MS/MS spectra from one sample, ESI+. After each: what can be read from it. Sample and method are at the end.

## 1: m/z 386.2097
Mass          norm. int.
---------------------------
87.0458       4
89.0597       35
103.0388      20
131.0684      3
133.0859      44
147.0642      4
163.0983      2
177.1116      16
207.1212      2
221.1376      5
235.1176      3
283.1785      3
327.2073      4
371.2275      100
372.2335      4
Reads as magnesium adduct ion (MgC13H34N2O9+). This scan alone may not settle the call. Estimated probability 0.66. RT 150 s.

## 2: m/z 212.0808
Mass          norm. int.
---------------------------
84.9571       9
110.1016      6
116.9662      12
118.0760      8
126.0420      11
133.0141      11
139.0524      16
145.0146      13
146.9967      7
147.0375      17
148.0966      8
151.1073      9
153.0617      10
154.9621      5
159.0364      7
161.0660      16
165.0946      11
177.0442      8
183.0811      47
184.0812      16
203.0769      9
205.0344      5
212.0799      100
Best ion formula, uncertain: C12H10N3O+. This scan alone may not settle the call. Some main peaks are unassigned, so the spectrum may be mixed. RT 150 s.

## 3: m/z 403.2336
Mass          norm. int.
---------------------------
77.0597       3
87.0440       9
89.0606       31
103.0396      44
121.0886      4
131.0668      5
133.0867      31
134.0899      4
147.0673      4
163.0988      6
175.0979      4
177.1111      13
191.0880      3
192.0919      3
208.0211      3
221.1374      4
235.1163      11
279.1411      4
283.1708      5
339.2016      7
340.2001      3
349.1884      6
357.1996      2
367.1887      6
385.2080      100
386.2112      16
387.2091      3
Reads as magnesium adduct ion (MgC14H36N4O6Na+). Estimated probability 0.73. RT 151 s.

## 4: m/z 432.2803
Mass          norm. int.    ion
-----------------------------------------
89.0599       23            C4H9O2+
133.0859      30
177.1120      17            C8H17O4+
221.1383      6             C10H21O5+
265.1633      2
327.2023      3
371.2284      3
415.2536      100           C18H39O10+
416.2570      19
417.2592      4
432.2803      41            precursor
[M+NH4]+ of C18H38O10, probably Nonaethylene glycol, OCCOCCOCCOCCOCCOCCOCCOCCOCCO. Estimated probability 0.87. RT 155 s.
Possible structures for C18H38O10 [M+NH4]+ (probability): Nonaethylene glycol, OCCOCCOCCOCCOCCOCCOCCOCCOCCO (0.87) | something else (0.13)

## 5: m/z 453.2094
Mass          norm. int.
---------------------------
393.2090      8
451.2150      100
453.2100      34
Composition C18H38KO10+; not identified further. Another ion of the same compound would help confirm this. Some main peaks are unassigned, so the spectrum may be mixed. RT 156 s.

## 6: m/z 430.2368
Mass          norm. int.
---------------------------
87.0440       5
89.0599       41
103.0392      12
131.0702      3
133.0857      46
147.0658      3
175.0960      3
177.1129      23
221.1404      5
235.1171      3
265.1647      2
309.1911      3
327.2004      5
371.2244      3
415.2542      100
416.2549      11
By mass alone: 103.0392 C4H7O3+, 89.0599 C4H9O2+. No formula scored well. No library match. RT 157 s.

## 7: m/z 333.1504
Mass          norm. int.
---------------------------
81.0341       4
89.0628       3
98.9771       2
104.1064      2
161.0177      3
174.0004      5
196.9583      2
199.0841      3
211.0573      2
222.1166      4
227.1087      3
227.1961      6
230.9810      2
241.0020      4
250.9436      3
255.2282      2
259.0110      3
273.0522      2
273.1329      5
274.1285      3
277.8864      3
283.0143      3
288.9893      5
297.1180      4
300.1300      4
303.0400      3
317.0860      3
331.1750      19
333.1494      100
Best ion formula, uncertain: C13H26NaO8+. Another ion of the same compound would help confirm this. RT 157 s.

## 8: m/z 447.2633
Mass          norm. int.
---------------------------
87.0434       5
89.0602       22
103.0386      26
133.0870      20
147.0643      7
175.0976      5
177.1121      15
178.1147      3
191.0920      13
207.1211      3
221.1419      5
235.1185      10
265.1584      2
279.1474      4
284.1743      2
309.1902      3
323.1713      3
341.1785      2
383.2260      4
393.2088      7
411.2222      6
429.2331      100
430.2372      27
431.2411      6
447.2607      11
By mass alone: 103.0386 C4H7O3+, 89.0602 C4H9O2+, 87.0434 C4H7O2+. No formula scored well. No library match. RT 158 s.

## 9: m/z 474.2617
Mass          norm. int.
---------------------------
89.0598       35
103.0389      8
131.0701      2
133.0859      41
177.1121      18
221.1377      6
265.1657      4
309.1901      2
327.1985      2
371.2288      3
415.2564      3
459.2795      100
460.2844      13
By mass alone: 103.0389 C4H7O3+, 89.0598 C4H9O2+. No formula scored well. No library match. RT 163 s.

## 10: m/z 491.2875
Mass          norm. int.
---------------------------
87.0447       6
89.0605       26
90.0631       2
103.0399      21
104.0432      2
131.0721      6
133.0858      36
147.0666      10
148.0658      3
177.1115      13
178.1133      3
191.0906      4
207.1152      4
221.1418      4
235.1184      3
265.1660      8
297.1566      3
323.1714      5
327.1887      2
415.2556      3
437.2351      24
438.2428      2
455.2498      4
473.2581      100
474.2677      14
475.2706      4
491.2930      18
By mass alone: 89.0605 C4H9O2+, 87.0447 C4H7O2+. No formula scored well. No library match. RT 165 s.

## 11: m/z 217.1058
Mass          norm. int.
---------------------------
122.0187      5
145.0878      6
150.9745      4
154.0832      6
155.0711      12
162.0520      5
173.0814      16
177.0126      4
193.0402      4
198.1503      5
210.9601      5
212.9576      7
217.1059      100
Composition C10H17O5+; not identified further. This scan alone may not settle the call. RT 165 s.

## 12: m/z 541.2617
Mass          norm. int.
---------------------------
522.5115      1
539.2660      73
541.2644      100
Best ion formula, uncertain: C22H46KO12+. Another ion of the same compound would help confirm this. RT 166 s.

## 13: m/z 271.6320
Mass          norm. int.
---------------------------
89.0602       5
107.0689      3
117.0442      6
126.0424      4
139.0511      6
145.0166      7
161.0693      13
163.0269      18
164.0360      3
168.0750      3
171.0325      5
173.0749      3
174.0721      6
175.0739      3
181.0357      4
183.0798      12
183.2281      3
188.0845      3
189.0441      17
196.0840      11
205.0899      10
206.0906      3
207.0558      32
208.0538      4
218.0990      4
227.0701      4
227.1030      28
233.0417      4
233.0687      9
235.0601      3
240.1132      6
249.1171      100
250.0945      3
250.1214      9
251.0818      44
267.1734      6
No formula scored well. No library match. RT 168 s.

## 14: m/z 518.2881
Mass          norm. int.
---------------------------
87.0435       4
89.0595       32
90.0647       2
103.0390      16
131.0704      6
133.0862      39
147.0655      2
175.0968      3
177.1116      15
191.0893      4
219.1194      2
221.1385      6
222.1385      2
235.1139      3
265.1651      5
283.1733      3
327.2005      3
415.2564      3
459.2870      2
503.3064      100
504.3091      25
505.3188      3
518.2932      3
By mass alone: 131.0704 C6H11O3+, 103.0390 C4H7O3+, 89.0595 C4H9O2+. No formula scored well. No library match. RT 170 s.

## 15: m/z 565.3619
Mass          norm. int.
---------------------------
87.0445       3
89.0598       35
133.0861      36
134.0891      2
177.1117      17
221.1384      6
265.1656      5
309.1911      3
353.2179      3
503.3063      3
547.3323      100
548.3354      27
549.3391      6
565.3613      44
By mass alone: 89.0598 C4H9O2+. No formula scored well. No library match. RT 171 s.

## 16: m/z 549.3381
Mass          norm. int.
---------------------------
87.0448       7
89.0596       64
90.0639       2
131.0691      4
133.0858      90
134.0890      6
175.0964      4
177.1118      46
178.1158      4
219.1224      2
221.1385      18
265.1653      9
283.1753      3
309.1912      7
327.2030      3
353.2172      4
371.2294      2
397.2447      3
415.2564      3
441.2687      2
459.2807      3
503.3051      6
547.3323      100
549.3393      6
By mass alone: 89.0596 C4H9O2+, 87.0448 C4H7O2+. No formula scored well. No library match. RT 172 s.

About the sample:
Sample origin: Homo sapiens
Instrument: maXis impact HD
Preparation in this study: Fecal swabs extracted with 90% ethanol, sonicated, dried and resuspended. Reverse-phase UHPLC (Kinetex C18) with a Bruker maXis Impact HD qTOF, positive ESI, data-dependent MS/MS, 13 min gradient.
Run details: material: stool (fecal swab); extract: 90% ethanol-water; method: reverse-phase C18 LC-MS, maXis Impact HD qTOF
Title: American Gut Phase 1 - Metabolomics
Repository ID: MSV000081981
